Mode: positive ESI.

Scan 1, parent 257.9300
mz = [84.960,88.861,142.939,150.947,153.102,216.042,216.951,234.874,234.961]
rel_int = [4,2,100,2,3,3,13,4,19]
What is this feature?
Likely inorganic or metal-containing ion. Confidence 0.80. Eluted at 30 s.

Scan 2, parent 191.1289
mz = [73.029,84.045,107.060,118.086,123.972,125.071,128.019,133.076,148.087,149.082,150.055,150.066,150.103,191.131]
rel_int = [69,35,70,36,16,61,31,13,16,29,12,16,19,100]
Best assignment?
Best ion formula, uncertain: C10H15N4+. This spectrum alone may not be enough to confirm it. Eluted at 332 s.

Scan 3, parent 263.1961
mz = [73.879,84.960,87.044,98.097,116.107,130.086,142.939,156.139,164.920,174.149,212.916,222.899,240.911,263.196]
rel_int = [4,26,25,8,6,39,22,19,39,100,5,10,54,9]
annotation = ["","","C4H7O2+","C6H12N+","C6H14NO+","C6H12NO2+","","C9H18NO+","","C9H20NO2+ loss of C3H7NO2","","","","C12H27N2O4+ (precursor)"]
Annotation?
C12H27N2O4+; most likely C12H26N2O4 as [M+H]+. No structure assigned. This scan alone may not settle the call. Confidence 0.91. Eluted at 44 s.

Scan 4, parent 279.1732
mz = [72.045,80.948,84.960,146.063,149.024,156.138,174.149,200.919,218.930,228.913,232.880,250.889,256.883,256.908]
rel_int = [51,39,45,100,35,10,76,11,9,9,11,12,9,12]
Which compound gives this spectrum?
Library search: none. Candidate ion formulas, none certain: C12H27N2O3S+ 0.13. Fragments with one fitting formula: 72.045 C3H6NO+. Eluted at 89 s.

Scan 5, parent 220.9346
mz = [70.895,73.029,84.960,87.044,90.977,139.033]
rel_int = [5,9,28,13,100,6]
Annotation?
Likely inorganic or metal-containing ion. This scan alone may not settle the call. Confidence 0.76. Eluted at 527 s.

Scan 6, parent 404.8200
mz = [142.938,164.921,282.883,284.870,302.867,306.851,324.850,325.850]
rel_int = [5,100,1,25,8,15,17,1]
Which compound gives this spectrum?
Likely inorganic or metal-containing ion. Confidence 0.80. Eluted at 21 s.

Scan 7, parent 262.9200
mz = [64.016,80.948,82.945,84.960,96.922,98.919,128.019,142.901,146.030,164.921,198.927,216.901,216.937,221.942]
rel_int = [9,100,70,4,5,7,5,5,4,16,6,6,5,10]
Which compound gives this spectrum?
Likely inorganic or metal-containing ion. Confidence 0.80. Eluted at 15 s.

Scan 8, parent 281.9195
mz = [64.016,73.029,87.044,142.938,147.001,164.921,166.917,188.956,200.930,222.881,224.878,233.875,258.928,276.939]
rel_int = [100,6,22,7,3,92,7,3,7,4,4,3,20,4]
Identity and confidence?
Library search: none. Formula: undetermined. Fragments with one fitting formula: 73.029 C3H5O2+. Eluted at 21 s.

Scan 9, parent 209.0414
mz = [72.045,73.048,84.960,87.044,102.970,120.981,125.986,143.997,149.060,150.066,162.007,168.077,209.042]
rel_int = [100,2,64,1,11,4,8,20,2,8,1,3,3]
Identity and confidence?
Best ion formula, uncertain: C8H10NaO5+. This ion alone may not settle the call. Some main peaks are unassigned, so the spectrum may be mixed. Eluted at 130 s.

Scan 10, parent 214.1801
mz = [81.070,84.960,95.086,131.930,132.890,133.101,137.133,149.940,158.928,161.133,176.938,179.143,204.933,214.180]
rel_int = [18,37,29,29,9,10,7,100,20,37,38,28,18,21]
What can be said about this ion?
C12H24NO2+; most likely C12H20O2 as [M+NH4]+. No structure assigned. Some main peaks are unassigned, so the spectrum may be mixed. Eluted at 122 s.

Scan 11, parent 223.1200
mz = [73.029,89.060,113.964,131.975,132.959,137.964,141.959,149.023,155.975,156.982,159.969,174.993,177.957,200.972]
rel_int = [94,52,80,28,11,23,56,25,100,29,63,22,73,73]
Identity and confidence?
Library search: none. Formula: undetermined. Fragments with one fitting formula: 89.060 C4H9O2+, 73.029 C3H5O2+. Eluted at 226 s.

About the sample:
Source given for the study: environmental samples
Mass spectrometer: Q Exactive
Preparation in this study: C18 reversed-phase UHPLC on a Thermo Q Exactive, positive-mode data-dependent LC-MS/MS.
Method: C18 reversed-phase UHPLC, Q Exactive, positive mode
Study: EMP 500 Metabolomics
Repository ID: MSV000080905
